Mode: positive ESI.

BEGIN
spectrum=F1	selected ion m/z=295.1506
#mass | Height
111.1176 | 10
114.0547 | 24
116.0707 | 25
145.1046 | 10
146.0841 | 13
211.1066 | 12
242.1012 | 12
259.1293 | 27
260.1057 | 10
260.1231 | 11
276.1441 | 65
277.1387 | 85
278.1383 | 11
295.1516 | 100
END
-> By mass alone: 116.0707 C5H10NO2+, 111.1176 C8H15+. It comes off at 0.7 min.

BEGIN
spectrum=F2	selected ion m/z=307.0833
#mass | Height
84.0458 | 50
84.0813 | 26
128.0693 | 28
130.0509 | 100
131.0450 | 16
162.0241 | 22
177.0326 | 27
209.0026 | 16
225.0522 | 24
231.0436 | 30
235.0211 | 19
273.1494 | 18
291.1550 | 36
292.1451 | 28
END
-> By mass alone: 130.0509 C5H8NO3+, 84.0813 C5H10N+. Often a marker: 84.0813 (lysine or pipecolate immonium); isomers are possible. It comes off at 1.1 min.

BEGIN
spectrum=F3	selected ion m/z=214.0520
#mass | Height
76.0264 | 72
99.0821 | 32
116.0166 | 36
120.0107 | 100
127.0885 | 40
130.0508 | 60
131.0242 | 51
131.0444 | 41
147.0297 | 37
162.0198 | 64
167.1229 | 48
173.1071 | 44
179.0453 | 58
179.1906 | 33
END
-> Unknown. It comes off at 0.9 min.

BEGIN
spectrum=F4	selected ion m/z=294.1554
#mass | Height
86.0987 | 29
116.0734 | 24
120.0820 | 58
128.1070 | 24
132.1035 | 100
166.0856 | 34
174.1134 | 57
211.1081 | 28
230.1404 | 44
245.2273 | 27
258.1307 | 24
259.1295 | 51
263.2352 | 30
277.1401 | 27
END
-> Composition C12H24NO7+; not identified further. A better scan would help confirm this. It comes off at 1.2 min.

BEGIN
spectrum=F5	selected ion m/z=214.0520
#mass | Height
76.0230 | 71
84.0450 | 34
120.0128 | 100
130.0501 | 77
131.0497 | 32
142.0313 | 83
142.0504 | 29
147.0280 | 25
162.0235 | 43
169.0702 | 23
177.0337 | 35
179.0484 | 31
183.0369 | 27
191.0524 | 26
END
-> By mass alone: 142.0504 C6H8NO3+, 130.0501 C5H8NO3+, 84.0450 C4H6NO+. Often a marker: 84.0450 (glutamate or glutamine fragment); isomers are possible. It comes off at 1.0 min.

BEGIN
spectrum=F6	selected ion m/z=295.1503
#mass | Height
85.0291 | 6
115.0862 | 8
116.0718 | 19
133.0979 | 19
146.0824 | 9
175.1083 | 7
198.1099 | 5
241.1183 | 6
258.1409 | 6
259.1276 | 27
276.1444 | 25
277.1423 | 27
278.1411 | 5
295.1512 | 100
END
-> Precursor loses H2O to 277.1423, C6H10O5 to 133.0979. By mass alone: 146.0824 C6H12NO3+, 133.0979 C5H13N2O2+, 116.0718 C5H10NO2+, 85.0291 C4H5O2+. It comes off at 0.7 min.

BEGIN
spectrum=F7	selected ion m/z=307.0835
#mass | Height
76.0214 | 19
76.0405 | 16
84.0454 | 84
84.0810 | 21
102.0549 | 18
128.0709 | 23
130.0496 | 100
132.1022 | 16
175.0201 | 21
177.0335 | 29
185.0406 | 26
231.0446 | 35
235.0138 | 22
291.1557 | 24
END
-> By mass alone: 102.0549 C4H8NO2+, 84.0810 C5H10N+, 84.0454 C4H6NO+, 76.0405 C2H6NO2+. Often a marker: 84.0810 (lysine or pipecolate immonium), 84.0454 (glutamate or glutamine fragment); isomers are possible. It comes off at 1.1 min.

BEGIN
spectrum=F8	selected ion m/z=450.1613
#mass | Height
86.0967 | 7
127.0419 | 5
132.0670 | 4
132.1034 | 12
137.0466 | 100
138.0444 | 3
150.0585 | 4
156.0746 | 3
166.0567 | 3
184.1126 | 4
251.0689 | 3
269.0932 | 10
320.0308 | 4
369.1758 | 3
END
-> By mass alone: 132.1034 C6H14NO2+, 86.0967 C5H12N+. It comes off at 1.0 min.

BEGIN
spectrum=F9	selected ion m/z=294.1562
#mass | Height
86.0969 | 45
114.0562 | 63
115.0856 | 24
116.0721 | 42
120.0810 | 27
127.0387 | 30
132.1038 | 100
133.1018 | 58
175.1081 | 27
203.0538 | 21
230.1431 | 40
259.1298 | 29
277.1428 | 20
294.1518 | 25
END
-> Best ion formula, uncertain: C12H24NO7+. A better scan would help confirm this. Some main peaks are unassigned, so the spectrum may be mixed. It comes off at 1.2 min.

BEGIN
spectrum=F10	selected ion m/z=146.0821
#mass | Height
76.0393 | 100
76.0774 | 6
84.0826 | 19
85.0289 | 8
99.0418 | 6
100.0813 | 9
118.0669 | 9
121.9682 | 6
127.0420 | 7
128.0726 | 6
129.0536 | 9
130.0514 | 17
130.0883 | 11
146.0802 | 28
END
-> By mass alone: 85.0289 C4H5O2+, 76.0393 C2H6NO2+. It comes off at 1.2 min.

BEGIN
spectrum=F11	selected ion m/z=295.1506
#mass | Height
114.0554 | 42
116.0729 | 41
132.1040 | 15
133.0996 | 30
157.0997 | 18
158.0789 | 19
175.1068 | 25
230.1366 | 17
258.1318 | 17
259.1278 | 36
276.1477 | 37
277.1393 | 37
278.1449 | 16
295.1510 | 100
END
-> Best ion formula, uncertain: C11H23N2O7+. This spectrum alone may not be enough to confirm it. It comes off at 0.7 min.

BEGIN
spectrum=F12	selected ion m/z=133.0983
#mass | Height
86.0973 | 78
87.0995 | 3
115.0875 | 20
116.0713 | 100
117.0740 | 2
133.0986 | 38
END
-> Ion C5H13N2O2+, likely [M+H]+ of C5H12N2O2; structure open. It comes off at 1.3 min.
Annotated peaks: m/z 133.0986 C5H13N2O2+ precursor; m/z 116.0713 C5H10NO2+ loss of NH3; m/z 115.0875 C5H11N2O+ loss of H2O

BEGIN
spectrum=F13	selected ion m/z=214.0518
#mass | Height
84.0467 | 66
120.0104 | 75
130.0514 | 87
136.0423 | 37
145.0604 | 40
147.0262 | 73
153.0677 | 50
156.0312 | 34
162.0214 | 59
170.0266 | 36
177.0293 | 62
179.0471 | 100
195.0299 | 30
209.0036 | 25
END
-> Unassigned. It comes off at 1.0 min.

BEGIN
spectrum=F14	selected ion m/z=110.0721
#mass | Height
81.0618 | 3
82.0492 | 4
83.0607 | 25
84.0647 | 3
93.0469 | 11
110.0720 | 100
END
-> Precursor loses NH3 to 93.0469, HCN to 83.0607. By mass alone: 83.0607 C4H7N2+. It comes off at 1.3 min.

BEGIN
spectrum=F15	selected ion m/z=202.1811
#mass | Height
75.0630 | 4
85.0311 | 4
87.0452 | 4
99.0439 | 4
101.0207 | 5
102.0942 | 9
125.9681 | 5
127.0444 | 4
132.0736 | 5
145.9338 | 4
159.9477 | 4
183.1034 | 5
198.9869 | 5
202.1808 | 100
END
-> Composition C11H24NO2+; not identified further. A better scan would help confirm this. It comes off at 0.8 min.

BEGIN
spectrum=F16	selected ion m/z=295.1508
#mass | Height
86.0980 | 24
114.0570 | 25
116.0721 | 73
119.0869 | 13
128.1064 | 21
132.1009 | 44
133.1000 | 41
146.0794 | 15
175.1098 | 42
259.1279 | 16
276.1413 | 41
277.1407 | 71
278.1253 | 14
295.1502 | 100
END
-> Best ion formula, uncertain: C11H23N2O7+. This spectrum alone may not be enough to confirm it. It comes off at 1.3 min.

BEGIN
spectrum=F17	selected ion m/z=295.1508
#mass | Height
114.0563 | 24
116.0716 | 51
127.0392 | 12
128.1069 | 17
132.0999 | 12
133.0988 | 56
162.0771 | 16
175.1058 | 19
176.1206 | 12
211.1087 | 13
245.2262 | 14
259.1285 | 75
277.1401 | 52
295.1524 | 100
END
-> Precursor loses C6H10O5 to 133.0988. By mass alone: 116.0716 C5H10NO2+, 114.0563 C5H8NO2+. It comes off at 1.3 min.

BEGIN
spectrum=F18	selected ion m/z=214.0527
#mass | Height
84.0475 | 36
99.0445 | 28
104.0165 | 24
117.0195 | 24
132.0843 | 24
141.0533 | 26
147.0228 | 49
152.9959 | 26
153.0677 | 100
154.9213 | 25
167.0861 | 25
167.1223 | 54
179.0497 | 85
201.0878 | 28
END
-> By mass alone: 99.0445 C5H7O2+. It comes off at 0.9 min.

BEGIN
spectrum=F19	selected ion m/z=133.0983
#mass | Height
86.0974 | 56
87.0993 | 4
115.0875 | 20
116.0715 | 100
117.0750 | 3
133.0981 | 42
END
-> Ion C5H13N2O2+, likely [M+H]+ of C5H12N2O2; structure open. It comes off at 1.3 min.
Annotated peaks: m/z 133.0981 C5H13N2O2+ precursor; m/z 116.0715 C5H10NO2+ loss of NH3; m/z 115.0875 C5H11N2O+ loss of H2O

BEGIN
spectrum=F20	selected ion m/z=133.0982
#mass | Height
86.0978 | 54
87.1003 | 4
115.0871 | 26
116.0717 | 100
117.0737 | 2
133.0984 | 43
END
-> Ion C5H13N2O2+, likely [M+H]+ of C5H12N2O2; structure open. It comes off at 1.4 min.
Annotated peaks: m/z 133.0984 C5H13N2O2+ precursor; m/z 116.0717 C5H10NO2+ loss of NH3; m/z 115.0871 C5H11N2O+ loss of H2O

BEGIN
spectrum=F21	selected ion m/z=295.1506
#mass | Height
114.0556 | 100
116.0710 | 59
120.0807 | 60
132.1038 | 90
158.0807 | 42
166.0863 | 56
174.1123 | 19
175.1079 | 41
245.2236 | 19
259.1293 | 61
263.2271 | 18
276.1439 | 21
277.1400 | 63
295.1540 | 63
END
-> By mass alone: 116.0710 C5H10NO2+, 114.0556 C5H8NO2+. It comes off at 1.2 min.

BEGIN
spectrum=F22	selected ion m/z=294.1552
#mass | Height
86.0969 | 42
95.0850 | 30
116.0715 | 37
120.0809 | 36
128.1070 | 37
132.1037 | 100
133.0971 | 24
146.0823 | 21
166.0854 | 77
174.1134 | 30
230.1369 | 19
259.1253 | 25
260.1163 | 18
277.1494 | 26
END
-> Composition C12H24NO7+; not identified further. A better scan would help confirm this. It comes off at 1.1 min.

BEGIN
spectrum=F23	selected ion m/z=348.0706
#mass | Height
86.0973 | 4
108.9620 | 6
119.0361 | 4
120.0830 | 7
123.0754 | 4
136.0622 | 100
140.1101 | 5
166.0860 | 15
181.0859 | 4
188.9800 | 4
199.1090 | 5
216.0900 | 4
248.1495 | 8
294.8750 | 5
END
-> Tentatively adenosine 5'-monophosphate, Nc1ncnc2c1ncn2C1OC(COP(=O)(O)O)C(O)C1O or a related isomer (C10H14N5O7P, [M+H]+). It comes off at 1.2 min.
Structure candidates for C10H14N5O7P [M+H]+, most likely first: 0.13 adenosine 5'-monophosphate, Nc1ncnc2c1ncn2C1OC(COP(=O)(O)O)C(O)C1O; 0.12 2'-Adenylic acid, Nc1ncnc2c1ncn2C1OC(CO)C(O)C1OP(=O)(O)O; 0.04 3'-AMP, Nc1ncnc2c1ncn2C1OC(CO)C(OP(=O)(O)O)C1O; 0.04 N=c1ncn(C2OC(COP(=O)(O)O)C(O)C2O)c2nc[nH]c12; 0.67 not listed
Annotated peaks: m/z 199.1090 C9H15N2O3+ loss of CN3O4P; m/z 136.0622 C5H6N5+; m/z 119.0361 C5H3N4+; m/z 86.0973 C5H12N+

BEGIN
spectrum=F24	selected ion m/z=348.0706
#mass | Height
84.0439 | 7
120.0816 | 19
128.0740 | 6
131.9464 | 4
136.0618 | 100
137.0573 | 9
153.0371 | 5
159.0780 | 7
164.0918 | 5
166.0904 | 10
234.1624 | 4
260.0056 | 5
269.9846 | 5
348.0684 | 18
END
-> Tentatively adenosine 5'-monophosphate, Nc1ncnc2c1ncn2C1OC(COP(=O)(O)O)C(O)C1O or a related isomer (C10H14N5O7P, [M+H]+). It comes off at 1.2 min.
Structure candidates for C10H14N5O7P [M+H]+, most likely first: 0.26 adenosine 5'-monophosphate, Nc1ncnc2c1ncn2C1OC(COP(=O)(O)O)C(O)C1O; 0.06 2'-Adenylic acid, Nc1ncnc2c1ncn2C1OC(CO)C(O)C1OP(=O)(O)O; 0.04 3'-AMP, Nc1ncnc2c1ncn2C1OC(CO)C(OP(=O)(O)O)C1O; 0.04 Alpha-adenosine monophosphate, Nc1ncnc2ncn(C3OC(COP(=O)(O)O)C(O)C3O)c12; 0.60 not listed
Annotated peaks: m/z 348.0684 C10H15N5O7P+ precursor; m/z 159.0780 C6H11N2O3+ loss of C4H4N3O4P; m/z 137.0573 C3H9N2O4+; m/z 120.0816 C8H10N+; m/z 84.0439 C4H6NO+

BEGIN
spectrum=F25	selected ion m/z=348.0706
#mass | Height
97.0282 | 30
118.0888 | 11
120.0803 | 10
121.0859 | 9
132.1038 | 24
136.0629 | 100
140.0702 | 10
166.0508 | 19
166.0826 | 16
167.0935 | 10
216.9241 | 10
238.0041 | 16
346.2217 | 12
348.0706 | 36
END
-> [M+H]+ of C10H14N5O7P; probably adenosine 5'-monophosphate, Nc1ncnc2c1ncn2C1OC(COP(=O)(O)O)C(O)C1O or a near isomer. It comes off at 1.3 min.
Structure candidates for C10H14N5O7P [M+H]+, most likely first: 0.36 adenosine 5'-monophosphate, Nc1ncnc2c1ncn2C1OC(COP(=O)(O)O)C(O)C1O; 0.06 2'-Adenylic acid, Nc1ncnc2c1ncn2C1OC(CO)C(O)C1OP(=O)(O)O; 0.05 Alpha-adenosine monophosphate, Nc1ncnc2ncn(C3OC(COP(=O)(O)O)C(O)C3O)c12; 0.05 3'-AMP, Nc1ncnc2c1ncn2C1OC(CO)C(OP(=O)(O)O)C1O; 0.48 not listed
Annotated peaks: m/z 348.0706 C10H15N5O7P+ precursor; m/z 167.0935 C7H11N4O+ loss of C3H4NO6P; m/z 166.0826 C4H12N3O4+ loss of C6H3N2O3P; m/z 166.0508 C8H8NO3+ loss of C2H7N4O4P; m/z 136.0629 C5H6N5+; m/z 97.0282 C5H5O2+

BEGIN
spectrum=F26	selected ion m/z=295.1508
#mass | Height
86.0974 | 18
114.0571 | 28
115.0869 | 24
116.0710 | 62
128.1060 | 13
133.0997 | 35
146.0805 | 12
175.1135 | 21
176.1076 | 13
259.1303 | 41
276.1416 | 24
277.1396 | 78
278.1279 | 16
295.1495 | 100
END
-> Precursor loses 2 H2O to 259.1303, C6H10O5 to 133.0997, C6H12O6 to 115.0869. By mass alone: 116.0710 C5H10NO2+, 115.0869 C5H11N2O+, 86.0974 C5H12N+. Often a marker: 86.0974 (leucine or isoleucine immonium); isomers are possible. Formula candidates: C11H23N2O7+ (score 0.41, explains 43%). It comes off at 1.3 min.

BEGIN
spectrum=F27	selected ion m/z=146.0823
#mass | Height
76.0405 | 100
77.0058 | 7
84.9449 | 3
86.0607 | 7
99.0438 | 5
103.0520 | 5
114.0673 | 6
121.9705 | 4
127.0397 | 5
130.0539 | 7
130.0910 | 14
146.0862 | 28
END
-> Ion C6H12NO3+, likely [M+H]+ of C6H11NO3; structure open. It comes off at 1.2 min.
Structure candidates for C6H11NO3 [M+H]+, most likely first: 0.42 N-Isobutyrylglycine, CC(C)C(=O)NCC(=O)O; 0.58 not listed
Annotated peaks: m/z 99.0438 C5H7O2+ loss of CH5NO; m/z 86.0607 C4H8NO+ loss of C2H4O2; m/z 76.0405 C2H6NO2+ loss of C4H6O

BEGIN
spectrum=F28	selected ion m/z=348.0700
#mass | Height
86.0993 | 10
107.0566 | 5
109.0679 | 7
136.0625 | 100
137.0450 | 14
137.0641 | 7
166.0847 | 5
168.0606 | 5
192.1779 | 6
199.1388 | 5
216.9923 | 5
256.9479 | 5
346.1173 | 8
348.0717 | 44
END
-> Ion C10H15N5O7P+, likely [M+H]+ of C10H14N5O7P; structure open. It comes off at 1.0 min.
Structure candidates for C10H14N5O7P [M+H]+, most likely first: 0.10 2'-Adenylic acid, Nc1ncnc2c1ncn2C1OC(CO)C(O)C1OP(=O)(O)O; 0.04 3'-AMP, Nc1ncnc2c1ncn2C1OC(CO)C(OP(=O)(O)O)C1O; 0.03 adenosine 5'-monophosphate, Nc1ncnc2c1ncn2C1OC(COP(=O)(O)O)C(O)C1O; 0.83 not listed
Annotated peaks: m/z 348.0717 C10H15N5O7P+ precursor; m/z 136.0625 C5H6N5+

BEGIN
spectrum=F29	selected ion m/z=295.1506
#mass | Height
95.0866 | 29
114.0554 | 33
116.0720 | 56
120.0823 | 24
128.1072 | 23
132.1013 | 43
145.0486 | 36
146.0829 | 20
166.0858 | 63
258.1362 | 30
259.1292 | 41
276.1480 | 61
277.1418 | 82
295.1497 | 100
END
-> Best ion formula, uncertain: C11H23N2O7+. This spectrum alone may not be enough to confirm it. It comes off at 1.2 min.

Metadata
Source: Mus musculus
MS platform: maXis 4G
Study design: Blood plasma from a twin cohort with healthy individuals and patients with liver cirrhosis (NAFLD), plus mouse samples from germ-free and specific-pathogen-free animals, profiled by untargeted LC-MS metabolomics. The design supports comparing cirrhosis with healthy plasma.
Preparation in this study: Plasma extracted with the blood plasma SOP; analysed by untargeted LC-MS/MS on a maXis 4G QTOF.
Sample metadata: group: germ-free mouse
Data set: Nobel twin study blood plasma
Tags: blood, serum, twins, NAFLD, Cirrhosis
